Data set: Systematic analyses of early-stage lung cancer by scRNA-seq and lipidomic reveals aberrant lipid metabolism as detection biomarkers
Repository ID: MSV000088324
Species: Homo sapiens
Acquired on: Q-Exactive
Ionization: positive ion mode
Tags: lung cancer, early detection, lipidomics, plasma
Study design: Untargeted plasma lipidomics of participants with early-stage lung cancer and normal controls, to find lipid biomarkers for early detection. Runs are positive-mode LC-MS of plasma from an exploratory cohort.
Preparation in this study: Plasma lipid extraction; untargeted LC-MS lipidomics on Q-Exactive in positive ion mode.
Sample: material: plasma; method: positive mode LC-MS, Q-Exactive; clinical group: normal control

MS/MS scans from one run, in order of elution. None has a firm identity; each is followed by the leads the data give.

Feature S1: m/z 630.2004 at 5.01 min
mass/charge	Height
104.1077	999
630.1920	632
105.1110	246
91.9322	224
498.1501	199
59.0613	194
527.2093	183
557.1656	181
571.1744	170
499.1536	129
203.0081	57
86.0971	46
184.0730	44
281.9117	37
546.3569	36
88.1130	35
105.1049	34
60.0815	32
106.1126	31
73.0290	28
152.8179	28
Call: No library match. Formula: undetermined. Fragments with one fitting formula: 104.1077 C5H14NO+, 59.0613 C2H7N2+.

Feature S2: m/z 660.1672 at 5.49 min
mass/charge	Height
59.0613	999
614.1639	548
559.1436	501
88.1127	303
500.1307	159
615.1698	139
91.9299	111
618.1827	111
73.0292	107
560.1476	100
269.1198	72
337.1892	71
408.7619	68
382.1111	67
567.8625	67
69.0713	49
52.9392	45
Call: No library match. Formula: undetermined. Precursor loses CH2O2 to 614.1639. Fragments with one fitting formula: 88.1127 C5H14N+, 73.0292 C3H5O2+, 59.0613 C2H7N2+.

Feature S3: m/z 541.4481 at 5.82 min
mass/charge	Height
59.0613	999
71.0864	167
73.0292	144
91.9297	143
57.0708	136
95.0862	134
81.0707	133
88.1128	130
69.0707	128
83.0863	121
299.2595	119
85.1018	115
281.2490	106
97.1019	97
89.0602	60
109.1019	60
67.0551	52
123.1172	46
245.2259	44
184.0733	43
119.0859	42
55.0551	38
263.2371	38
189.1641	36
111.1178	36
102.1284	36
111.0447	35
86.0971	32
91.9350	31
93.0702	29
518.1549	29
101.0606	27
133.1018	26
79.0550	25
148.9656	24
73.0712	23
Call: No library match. Formula: undetermined. Fragments with one fitting formula: 109.1019 C8H13+, 97.1019 C7H13+, 95.0862 C7H11+, 89.0602 C4H9O2+, 88.1128 C5H14N+, 85.1018 C6H13+, 83.0863 C6H11+, 81.0707 C6H9+, 73.0292 C3H5O2+, 71.0864 C5H11+, 69.0707 C5H9+, 67.0551 C5H7+, 59.0613 C2H7N2+, 57.0708 C4H9+.

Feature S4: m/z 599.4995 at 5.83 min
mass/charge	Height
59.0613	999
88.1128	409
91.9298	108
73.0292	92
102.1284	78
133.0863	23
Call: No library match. Candidate ion formulas, none certain: C34H67N2O6+, score 0.51. Assuming C34H67N2O6+: fragment formulas: 102.1284 C6H16N+, 88.1128 C5H14N+, 73.0292 C3H5O2+, 59.0613 C2H7N2+.

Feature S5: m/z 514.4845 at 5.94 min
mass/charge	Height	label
59.0613	999
71.0864	804	C5H11+
57.0709	699	C4H9+
85.1020	682	C6H13+
129.0551	429	C6H9O3+
111.0446	344	C6H7O2+
101.0603	339	C5H9O2+
147.0657	288	C6H11O4+
297.2438	224
497.4588	178	C31H61O4+ loss of NH3
311.2569	169
88.1129	142
69.0708	89	C5H9+
99.1176	87	C7H15+
97.1020	86	C7H13+
329.2714	77	C19H37O4+ loss of C12H27N
91.9284	51
95.0863	48	C7H11+
281.2479	45	C18H33O2+
113.1329	44	C8H17+
83.0863	44	C6H11+
91.9342	40
81.0708	39
55.0552	37
315.2533	35
163.1488	34
83.0499	33
263.2363	33
111.1176	32
311.2260	28
312.2621	27
67.0552	26
210.0882	24
127.1489	24
121.1019	23
463.9818	22
Call: Ion C31H64NO4+, likely [M+NH4]+ of C31H60O4; structure open. Likely class: Fatty Acyls. Confidence 0.97.
Structure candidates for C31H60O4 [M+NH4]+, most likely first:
- 1-O-dodecyl 6-O-tridecyl hexanedioate, CCCCCCCCCCCCCOC(=O)CCCCC(=O)OCCCCCCCCCCCC (0.11)
- CC(C)CCCCCCCCCCOC(=O)CCCCC(=O)OCCCCCCCCCC(C)C (in silico) (0.04)
- none of these (0.85)

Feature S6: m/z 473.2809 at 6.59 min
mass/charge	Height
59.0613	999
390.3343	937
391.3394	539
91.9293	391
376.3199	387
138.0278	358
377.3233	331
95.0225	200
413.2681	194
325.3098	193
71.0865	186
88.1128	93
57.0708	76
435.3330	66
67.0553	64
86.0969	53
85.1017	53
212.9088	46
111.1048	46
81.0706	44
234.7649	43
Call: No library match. Formula: undetermined. Fragments with one fitting formula: 88.1128 C5H14N+, 86.0969 C5H12N+, 85.1017 C6H13+, 71.0865 C5H11+, 67.0553 C5H7+, 59.0613 C2H7N2+, 57.0708 C4H9+.

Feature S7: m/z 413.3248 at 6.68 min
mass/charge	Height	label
413.3272	999	precursor
59.0613	574
71.0865	412	C5H11+
57.0709	363	C4H9+
95.0863	261	C7H11+
81.0706	224	C6H9+
57.0345	200	C3H5O+
85.1020	196	C6H13+
129.0552	168	C6H9O3+
109.1017	154	C8H13+
97.1020	129	C7H13+
83.0863	127	C6H11+
69.0707	117	C5H9+
91.9304	97
67.0551	87	C5H7+
123.1172	64	C9H15+
267.2686	35	C18H35O+ loss of C6H10O4
111.1175	29	C8H15+
73.0292	27	C3H5O2+
137.1329	27	C10H17+
55.0552	27	C4H7+
341.3040	25
285.2807	19
93.0706	18
164.1899	16
371.2989	16
309.9053	16
164.1520	16
89.0606	15
Call: Composition C24H45O5+; not identified further. Confidence 0.97.

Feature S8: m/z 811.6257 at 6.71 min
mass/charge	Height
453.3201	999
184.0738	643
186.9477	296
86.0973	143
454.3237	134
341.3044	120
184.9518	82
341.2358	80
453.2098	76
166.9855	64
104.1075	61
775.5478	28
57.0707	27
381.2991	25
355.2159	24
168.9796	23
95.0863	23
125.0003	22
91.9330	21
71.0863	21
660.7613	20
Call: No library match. Formula: undetermined. Fragments with one fitting formula: 104.1075 C5H14NO+, 86.0973 C5H12N+.
